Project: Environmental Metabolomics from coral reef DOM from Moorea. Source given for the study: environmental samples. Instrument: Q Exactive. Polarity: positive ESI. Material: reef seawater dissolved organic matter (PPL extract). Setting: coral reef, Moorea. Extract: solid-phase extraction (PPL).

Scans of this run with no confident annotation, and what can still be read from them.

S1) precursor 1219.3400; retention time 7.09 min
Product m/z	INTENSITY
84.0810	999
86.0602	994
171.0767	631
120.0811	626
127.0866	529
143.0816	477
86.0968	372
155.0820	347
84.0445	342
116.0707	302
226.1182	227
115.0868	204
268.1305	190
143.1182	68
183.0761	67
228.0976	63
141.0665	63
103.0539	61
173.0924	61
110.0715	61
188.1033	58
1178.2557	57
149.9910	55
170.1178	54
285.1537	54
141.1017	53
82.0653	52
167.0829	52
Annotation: By mass alone: 173.0924 C7H13N2O3+, 171.0767 C7H11N2O3+, 170.1178 C9H16NO2+, 155.0820 C7H11N2O2+, 143.1182 C7H15N2O+, 143.0816 C6H11N2O2+, 141.0665 C6H9N2O2+, 127.0866 C6H11N2O+, 120.0811 C8H10N+, 116.0707 C5H10NO2+, 115.0868 C5H11N2O+, 110.0715 C5H8N3+, 103.0539 C8H7+, 86.0968 C5H12N+, 86.0602 C4H8NO+, 84.0810 C5H10N+, 84.0445 C4H6NO+, 82.0653 C5H8N+.

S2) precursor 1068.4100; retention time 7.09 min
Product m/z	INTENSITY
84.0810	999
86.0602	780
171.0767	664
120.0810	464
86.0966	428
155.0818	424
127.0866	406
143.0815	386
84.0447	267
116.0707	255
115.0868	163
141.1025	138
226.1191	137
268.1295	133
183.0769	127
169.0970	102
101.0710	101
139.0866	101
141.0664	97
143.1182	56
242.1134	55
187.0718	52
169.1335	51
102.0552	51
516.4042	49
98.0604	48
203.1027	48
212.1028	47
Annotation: By mass alone: 171.0767 C7H11N2O3+, 155.0818 C7H11N2O2+, 143.1182 C7H15N2O+, 143.0815 C6H11N2O2+, 141.1025 C7H13N2O+, 141.0664 C6H9N2O2+, 139.0866 C7H11N2O+, 127.0866 C6H11N2O+, 120.0810 C8H10N+, 116.0707 C5H10NO2+, 115.0868 C5H11N2O+, 102.0552 C4H8NO2+, 101.0710 C4H9N2O+, 86.0966 C5H12N+, 86.0602 C4H8NO+, 84.0810 C5H10N+, 84.0447 C4H6NO+.

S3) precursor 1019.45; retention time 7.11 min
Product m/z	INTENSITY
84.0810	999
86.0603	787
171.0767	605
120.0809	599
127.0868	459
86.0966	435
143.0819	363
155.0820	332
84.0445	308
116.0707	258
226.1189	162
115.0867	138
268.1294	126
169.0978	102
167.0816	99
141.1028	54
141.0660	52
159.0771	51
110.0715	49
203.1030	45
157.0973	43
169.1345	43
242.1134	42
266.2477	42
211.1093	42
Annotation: By mass alone: 171.0767 C7H11N2O3+, 169.0978 C8H13N2O2+, 167.0816 C8H11N2O2+, 159.0771 C6H11N2O3+, 155.0820 C7H11N2O2+, 143.0819 C6H11N2O2+, 141.1028 C7H13N2O+, 141.0660 C6H9N2O2+, 127.0868 C6H11N2O+, 120.0809 C8H10N+, 116.0707 C5H10NO2+, 115.0867 C5H11N2O+, 86.0966 C5H12N+, 86.0603 C4H8NO+, 84.0810 C5H10N+, 84.0445 C4H6NO+.

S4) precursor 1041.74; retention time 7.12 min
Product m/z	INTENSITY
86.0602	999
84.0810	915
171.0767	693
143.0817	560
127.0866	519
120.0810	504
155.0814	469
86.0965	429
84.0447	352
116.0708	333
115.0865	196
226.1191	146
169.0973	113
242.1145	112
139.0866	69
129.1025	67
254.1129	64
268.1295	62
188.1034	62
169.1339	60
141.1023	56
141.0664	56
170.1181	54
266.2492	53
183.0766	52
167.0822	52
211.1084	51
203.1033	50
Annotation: By mass alone: 171.0767 C7H11N2O3+, 170.1181 C9H16NO2+, 169.1339 C9H17N2O+, 169.0973 C8H13N2O2+, 167.0822 C8H11N2O2+, 143.0817 C6H11N2O2+, 141.1023 C7H13N2O+, 141.0664 C6H9N2O2+, 139.0866 C7H11N2O+, 129.1025 C6H13N2O+, 127.0866 C6H11N2O+, 120.0810 C8H10N+, 116.0708 C5H10NO2+, 115.0865 C5H11N2O+, 86.0965 C5H12N+, 86.0602 C4H8NO+, 84.0810 C5H10N+, 84.0447 C4H6NO+.

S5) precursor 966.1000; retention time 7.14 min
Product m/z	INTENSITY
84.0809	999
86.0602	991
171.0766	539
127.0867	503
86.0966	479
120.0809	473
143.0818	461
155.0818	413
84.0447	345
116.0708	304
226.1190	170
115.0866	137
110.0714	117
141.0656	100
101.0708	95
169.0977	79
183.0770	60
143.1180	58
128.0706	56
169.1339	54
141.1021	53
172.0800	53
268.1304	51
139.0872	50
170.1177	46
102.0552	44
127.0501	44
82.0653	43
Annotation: By mass alone: 171.0766 C7H11N2O3+, 169.1339 C9H17N2O+, 169.0977 C8H13N2O2+, 155.0818 C7H11N2O2+, 143.1180 C7H15N2O+, 143.0818 C6H11N2O2+, 141.0656 C6H9N2O2+, 128.0706 C6H10NO2+, 127.0867 C6H11N2O+, 120.0809 C8H10N+, 116.0708 C5H10NO2+, 115.0866 C5H11N2O+, 110.0714 C5H8N3+, 101.0708 C4H9N2O+, 86.0966 C5H12N+, 86.0602 C4H8NO+, 84.0809 C5H10N+, 84.0447 C4H6NO+.

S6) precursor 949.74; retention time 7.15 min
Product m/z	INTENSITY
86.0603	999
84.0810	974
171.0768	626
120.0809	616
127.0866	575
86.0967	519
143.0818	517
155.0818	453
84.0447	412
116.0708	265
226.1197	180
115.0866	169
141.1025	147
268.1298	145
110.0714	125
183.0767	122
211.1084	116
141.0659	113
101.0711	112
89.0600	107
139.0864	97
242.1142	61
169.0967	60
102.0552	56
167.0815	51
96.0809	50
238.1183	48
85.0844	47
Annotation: By mass alone: 171.0768 C7H11N2O3+, 155.0818 C7H11N2O2+, 143.0818 C6H11N2O2+, 141.1025 C7H13N2O+, 141.0659 C6H9N2O2+, 127.0866 C6H11N2O+, 120.0809 C8H10N+, 116.0708 C5H10NO2+, 115.0866 C5H11N2O+, 110.0714 C5H8N3+, 102.0552 C4H8NO2+, 101.0711 C4H9N2O+, 89.0600 C4H9O2+, 86.0967 C5H12N+, 86.0603 C4H8NO+, 84.0810 C5H10N+, 84.0447 C4H6NO+.

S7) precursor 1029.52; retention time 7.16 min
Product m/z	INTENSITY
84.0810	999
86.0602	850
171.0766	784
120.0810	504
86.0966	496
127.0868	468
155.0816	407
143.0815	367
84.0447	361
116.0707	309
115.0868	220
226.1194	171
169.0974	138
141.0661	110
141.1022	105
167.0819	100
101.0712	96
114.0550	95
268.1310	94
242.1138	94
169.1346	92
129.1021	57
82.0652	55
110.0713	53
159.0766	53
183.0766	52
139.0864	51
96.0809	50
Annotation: By mass alone: 171.0766 C7H11N2O3+, 169.1346 C9H17N2O+, 169.0974 C8H13N2O2+, 167.0819 C8H11N2O2+, 159.0766 C6H11N2O3+, 155.0816 C7H11N2O2+, 143.0815 C6H11N2O2+, 141.0661 C6H9N2O2+, 127.0868 C6H11N2O+, 120.0810 C8H10N+, 116.0707 C5H10NO2+, 115.0868 C5H11N2O+, 114.0550 C5H8NO2+, 110.0713 C5H8N3+, 101.0712 C4H9N2O+, 96.0809 C6H10N+, 86.0966 C5H12N+, 86.0602 C4H8NO+, 84.0810 C5H10N+, 84.0447 C4H6NO+, 82.0652 C5H8N+.

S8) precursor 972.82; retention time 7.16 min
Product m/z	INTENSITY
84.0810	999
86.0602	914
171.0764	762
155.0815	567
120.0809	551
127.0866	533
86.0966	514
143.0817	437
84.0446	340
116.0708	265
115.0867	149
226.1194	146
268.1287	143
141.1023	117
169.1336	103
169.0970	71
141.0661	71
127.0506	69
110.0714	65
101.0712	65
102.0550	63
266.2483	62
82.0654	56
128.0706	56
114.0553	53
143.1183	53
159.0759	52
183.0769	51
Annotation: By mass alone: 171.0764 C7H11N2O3+, 143.1183 C7H15N2O+, 143.0817 C6H11N2O2+, 141.1023 C7H13N2O+, 141.0661 C6H9N2O2+, 128.0706 C6H10NO2+, 127.0866 C6H11N2O+, 127.0506 C5H7N2O2+, 120.0809 C8H10N+, 116.0708 C5H10NO2+, 115.0867 C5H11N2O+, 114.0553 C5H8NO2+, 110.0714 C5H8N3+, 102.0550 C4H8NO2+, 101.0712 C4H9N2O+, 86.0966 C5H12N+, 86.0602 C4H8NO+, 84.0810 C5H10N+, 84.0446 C4H6NO+, 82.0654 C5H8N+.
